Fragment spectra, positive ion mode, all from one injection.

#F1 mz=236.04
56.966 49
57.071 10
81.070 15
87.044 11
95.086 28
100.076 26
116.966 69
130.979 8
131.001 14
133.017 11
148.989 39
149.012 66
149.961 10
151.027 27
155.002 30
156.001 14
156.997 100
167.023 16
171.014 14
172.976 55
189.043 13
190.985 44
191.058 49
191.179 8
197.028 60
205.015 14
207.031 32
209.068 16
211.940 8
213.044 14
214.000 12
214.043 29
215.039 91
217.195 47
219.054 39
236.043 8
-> No confident formula. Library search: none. tR 499 s.

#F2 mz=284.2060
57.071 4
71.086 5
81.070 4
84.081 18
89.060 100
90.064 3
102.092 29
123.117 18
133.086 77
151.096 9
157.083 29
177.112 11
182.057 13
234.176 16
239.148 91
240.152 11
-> Fragments with one fitting formula: 123.117 C9H15+, 102.092 C5H12NO+, 84.081 C5H10N+. Often a marker: 84.081 (lysine or pipecolate immonium); isomers are possible. No confident formula. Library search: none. tR 501 s.

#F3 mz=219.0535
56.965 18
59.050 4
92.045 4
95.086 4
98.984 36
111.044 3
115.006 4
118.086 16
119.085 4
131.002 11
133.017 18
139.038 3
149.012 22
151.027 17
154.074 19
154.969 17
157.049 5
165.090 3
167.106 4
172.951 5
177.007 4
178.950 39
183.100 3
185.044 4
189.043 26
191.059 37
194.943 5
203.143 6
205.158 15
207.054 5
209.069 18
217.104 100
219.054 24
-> Fragments with one fitting formula: 118.086 C5H12NO2+. No confident formula. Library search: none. tR 506 s.

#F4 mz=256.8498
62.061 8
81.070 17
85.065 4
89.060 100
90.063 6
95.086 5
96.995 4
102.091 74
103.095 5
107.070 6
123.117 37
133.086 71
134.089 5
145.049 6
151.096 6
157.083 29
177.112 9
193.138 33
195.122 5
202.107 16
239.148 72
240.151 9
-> No confident formula. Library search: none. tR 506 s.

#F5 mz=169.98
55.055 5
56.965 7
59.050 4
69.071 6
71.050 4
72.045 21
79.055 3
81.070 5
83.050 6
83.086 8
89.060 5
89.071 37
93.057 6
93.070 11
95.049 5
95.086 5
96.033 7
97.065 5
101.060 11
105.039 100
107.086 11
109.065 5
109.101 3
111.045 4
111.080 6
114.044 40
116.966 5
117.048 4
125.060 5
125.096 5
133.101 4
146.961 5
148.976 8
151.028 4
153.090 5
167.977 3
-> No confident formula. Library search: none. tR 499 s.

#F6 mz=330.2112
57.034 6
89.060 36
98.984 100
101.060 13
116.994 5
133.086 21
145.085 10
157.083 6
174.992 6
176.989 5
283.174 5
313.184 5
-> Fragments with one fitting formula: 101.060 C5H9O2+, 89.060 C4H9O2+, 57.034 C3H5O+. Often a marker: 89.060 (polyethylene glycol unit); isomers are possible. No confident formula. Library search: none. tR 510 s.

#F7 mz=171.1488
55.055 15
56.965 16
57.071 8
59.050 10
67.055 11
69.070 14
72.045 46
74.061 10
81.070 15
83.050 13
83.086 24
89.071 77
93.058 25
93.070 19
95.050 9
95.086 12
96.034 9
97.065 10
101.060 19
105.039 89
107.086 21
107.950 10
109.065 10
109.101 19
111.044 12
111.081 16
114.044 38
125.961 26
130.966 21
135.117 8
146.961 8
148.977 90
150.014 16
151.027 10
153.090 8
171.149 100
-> Fragments with one fitting formula: 111.081 C7H11O+, 109.101 C8H13+, 97.065 C6H9O+, 95.086 C7H11+, 89.071 C3H9N2O+, 83.086 C6H11+, 83.050 C5H7O+, 81.070 C6H9+, 74.061 C3H8NO+, 72.045 C3H6NO+, 69.070 C5H9+, 67.055 C5H7+, 59.050 C3H7O+, 57.071 C4H9+, 55.055 C4H7+. No confident formula. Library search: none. tR 509 s.

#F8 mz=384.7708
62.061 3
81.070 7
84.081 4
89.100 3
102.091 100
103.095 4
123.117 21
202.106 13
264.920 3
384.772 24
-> Fragments with one fitting formula: 123.117 C9H15+, 102.091 C5H12NO+, 81.070 C6H9+. No confident formula. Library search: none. tR 507 s.

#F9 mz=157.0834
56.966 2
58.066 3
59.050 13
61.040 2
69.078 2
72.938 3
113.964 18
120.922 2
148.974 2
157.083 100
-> Fragments with one fitting formula: 59.050 C3H7O+. No confident formula. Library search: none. tR 500 s.

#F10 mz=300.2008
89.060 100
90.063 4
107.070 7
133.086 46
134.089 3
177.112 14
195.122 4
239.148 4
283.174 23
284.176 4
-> Fragments with one fitting formula: 107.070 C4H11O3+, 89.060 C4H9O2+. Often a marker: 89.060 (polyethylene glycol unit); isomers are possible. No confident formula. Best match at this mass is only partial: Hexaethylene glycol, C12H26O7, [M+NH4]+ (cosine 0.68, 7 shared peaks). tR 509 s.

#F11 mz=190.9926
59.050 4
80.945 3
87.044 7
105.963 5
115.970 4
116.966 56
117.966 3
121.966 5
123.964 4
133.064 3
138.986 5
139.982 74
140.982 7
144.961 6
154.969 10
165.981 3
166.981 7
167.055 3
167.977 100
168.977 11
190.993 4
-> Reads as inorganic or metal-containing ion. tR 503 s.

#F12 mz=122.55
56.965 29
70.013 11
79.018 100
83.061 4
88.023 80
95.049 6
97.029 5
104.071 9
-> No confident formula. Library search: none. tR 506 s.

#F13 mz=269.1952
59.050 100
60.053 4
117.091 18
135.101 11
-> Fragments with one fitting formula: 135.101 C6H15O3+, 59.050 C3H7O+. No confident formula. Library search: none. tR 505 s.

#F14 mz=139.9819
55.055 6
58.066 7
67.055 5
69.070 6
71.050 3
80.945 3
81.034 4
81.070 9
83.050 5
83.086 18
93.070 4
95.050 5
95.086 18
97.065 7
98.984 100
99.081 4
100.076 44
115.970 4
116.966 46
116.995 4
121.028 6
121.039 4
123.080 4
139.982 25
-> No confident formula. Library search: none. tR 508 s.

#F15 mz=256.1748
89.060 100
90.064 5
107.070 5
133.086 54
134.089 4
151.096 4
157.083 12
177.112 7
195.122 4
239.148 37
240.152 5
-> Fragments with one fitting formula: 107.070 C4H11O3+. No confident formula. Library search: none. tR 501 s.

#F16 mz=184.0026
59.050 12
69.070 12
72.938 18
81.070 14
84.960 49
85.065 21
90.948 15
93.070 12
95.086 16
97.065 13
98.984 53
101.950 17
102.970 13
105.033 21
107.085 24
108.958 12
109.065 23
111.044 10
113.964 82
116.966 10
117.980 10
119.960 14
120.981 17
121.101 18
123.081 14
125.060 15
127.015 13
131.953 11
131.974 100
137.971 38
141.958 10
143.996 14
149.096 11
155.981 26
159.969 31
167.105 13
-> No confident formula. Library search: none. tR 505 s.

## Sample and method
Sample origin: Streptomyces griseoflavus
Instrument: Q Exactive
Preparation in this study: LC-purified hormaomycin analysed on a Q Exactive mass spectrometer.
Sample metadata: method: Q Exactive; material: hormaomycin (LC purified); run type: standard; strain: W384
Project: hormaomycin (Streptomyces griseoflavus W384)
MassIVE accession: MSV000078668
